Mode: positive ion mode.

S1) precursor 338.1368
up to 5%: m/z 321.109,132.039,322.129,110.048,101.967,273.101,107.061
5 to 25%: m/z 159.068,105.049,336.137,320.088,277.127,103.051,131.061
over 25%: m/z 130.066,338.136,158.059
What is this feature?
Tentative formulas, best first: C12H24N3O6S+ (84% of fragment height). Observed at 5.1 min.

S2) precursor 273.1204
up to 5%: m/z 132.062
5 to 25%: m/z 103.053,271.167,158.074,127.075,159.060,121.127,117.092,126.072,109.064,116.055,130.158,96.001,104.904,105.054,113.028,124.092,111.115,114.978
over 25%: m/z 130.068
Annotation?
Low-mass fragments fit 117.092 C6H13O2+, 111.115 C8H15+, 105.054 C4H9O3+. Observed at 3.5 min.

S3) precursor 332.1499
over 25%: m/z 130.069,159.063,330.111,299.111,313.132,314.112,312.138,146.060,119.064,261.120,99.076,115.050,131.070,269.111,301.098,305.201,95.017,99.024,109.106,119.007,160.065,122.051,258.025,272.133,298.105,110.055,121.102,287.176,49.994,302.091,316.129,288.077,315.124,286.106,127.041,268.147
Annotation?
Losses from the precursor: NH3 to 315.124, C2H6O to 286.106. Low-mass fragments fit 121.102 C9H13+. Observed at 5.6 min.

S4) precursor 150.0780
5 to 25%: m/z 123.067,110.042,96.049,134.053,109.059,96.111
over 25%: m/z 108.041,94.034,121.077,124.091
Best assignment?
Best ion formula, uncertain: C6H8N5+. Much of the strong signal is not assigned to this ion. Observed at 2.7 min.

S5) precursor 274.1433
up to 5%: m/z 116.059,260.109,127.046,230.132,256.118,272.105,87.037,105.030,131.076,120.076,154.063 [C11H8N+ (C5H12O3 lost)],103.055 [C8H7+ (C8H13NO3 lost)],158.055,152.065,141.183,108.077,142.059,231.121,106.063,111.041,99.038,95.050 [C6H7O+ (C10H13NO2 lost)],104.042,98.055,128.058,129.061,272.003
5 to 25%: m/z 130.062,145.088,258.110 [C15H16NO3+ (CH4 lost)],115.051,91.052 [C7H7+ (C9H13NO3 lost)]
over 25%: m/z 274.142 [precursor],144.079 [C10H10N+ (C6H10O3 lost)],143.070 [C7H11O3+ (C9H9N lost)]
What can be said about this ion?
Best ion formula, uncertain: C16H20NO3+. Observed at 5.4 min.
Candidates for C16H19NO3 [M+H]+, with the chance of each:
[1-(1H-indol-3-yl)-4-methyl-3-oxopentan-2-yl] acetate, CC(=O)OC(Cc1c[nH]c2ccccc12)C(=O)C(C)C, p=0.15
Prodolic acid, CCCC1(CC(=O)O)OCCc2c1[nH]c1ccccc21, p=0.09
something else, p=0.76

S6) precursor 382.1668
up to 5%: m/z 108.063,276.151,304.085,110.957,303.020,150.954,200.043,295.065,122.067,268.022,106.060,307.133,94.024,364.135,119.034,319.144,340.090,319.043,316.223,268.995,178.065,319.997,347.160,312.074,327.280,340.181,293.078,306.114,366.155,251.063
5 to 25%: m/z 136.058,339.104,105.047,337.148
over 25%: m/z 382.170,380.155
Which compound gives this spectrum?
Losses from the precursor: C2H5NO2 to 307.133. Low-mass fragments fit 108.063 C3H10NO3+. Observed at 3.9 min.

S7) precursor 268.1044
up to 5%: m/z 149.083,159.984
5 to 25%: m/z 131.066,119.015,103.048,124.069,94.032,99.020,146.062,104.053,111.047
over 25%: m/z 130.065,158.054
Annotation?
Tentative formulas, best first: C10H14N5O4+ (58% of fragment height). The first would be C10H13N5O4 as [M+H]+. Under C10H14N5O4+: fragment formulas: 158.054 C5H8N3O3+, 99.020 C3H3N2O2+. Observed at 4.2 min.

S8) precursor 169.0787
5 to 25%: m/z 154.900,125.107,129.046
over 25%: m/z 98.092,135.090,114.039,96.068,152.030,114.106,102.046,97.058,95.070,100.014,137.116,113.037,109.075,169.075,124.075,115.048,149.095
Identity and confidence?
Losses from the precursor: H2S to 135.090, 3 H2O to 115.048. Observed at 5.4 min.

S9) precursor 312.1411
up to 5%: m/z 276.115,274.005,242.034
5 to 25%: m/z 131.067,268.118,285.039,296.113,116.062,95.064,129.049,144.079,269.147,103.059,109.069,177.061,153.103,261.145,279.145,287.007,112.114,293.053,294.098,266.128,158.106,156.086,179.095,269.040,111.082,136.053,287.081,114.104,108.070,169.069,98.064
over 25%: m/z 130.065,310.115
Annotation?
Low-mass fragments fit 153.103 C8H13N2O+, 111.082 C7H11O+. Observed at 5.7 min.

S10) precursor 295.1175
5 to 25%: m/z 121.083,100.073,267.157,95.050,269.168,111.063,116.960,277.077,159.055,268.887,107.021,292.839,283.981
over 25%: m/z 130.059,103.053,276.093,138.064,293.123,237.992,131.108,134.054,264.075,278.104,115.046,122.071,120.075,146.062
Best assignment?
Losses from the precursor: CH5N to 264.075. Low-mass fragments fit 131.108 C7H15O2+. Observed at 4.5 min.

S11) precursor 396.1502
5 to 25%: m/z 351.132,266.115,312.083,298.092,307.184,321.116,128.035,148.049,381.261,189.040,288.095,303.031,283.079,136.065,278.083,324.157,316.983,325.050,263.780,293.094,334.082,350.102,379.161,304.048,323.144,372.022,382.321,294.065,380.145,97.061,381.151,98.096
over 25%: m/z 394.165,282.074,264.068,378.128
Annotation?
Losses from the precursor: C2H5NO2 to 321.116. Low-mass fragments fit 98.096 C6H12N+. Observed at 4.9 min.

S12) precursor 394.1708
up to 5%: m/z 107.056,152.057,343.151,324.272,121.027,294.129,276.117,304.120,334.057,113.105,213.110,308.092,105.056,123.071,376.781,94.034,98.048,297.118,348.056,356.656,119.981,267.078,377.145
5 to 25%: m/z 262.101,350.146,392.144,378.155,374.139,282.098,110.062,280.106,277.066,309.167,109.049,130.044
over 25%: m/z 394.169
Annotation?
Losses from the precursor: NH3 to 377.145. Observed at 5.2 min.

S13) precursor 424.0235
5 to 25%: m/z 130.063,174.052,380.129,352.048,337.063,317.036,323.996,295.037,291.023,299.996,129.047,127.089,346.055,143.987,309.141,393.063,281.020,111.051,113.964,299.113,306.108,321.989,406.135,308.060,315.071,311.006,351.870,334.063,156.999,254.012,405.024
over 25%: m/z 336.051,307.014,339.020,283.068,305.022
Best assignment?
Tentative formulas, best first: C18H15ClNO7S+ (87% of fragment height). Observed at 3.0 min.

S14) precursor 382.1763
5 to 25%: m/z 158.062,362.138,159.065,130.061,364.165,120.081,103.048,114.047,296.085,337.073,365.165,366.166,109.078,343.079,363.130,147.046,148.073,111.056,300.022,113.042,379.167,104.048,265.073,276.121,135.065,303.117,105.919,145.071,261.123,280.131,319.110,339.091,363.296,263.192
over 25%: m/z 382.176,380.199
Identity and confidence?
Losses from the precursor: H2O to 364.165. Low-mass fragments fit 111.056 C5H7N2O+, 103.048 C3H7N2O2+. Observed at 5.3 min.

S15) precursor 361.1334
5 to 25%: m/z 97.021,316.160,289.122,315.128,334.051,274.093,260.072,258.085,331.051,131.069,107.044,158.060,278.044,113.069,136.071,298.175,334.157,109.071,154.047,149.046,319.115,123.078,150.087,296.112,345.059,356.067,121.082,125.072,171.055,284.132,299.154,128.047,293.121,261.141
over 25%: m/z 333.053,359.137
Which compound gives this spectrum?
Losses from the precursor: CH2O2 to 315.128. Low-mass fragments fit 125.072 C6H9N2O+. Observed at 5.7 min.

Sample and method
Sample origin: Bacteria (unidentified marine isolate)
Instrument: micrOTOF-Q II
Preparation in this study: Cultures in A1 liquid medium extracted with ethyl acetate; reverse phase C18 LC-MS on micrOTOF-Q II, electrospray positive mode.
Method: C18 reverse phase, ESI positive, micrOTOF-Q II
Insecticidal activity class: C
Extract: ethyl acetate
Material: bacterial culture extract
Medium: A1 liquid medium
Dataset: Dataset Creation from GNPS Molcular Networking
Keywords: Marine, Bacteria
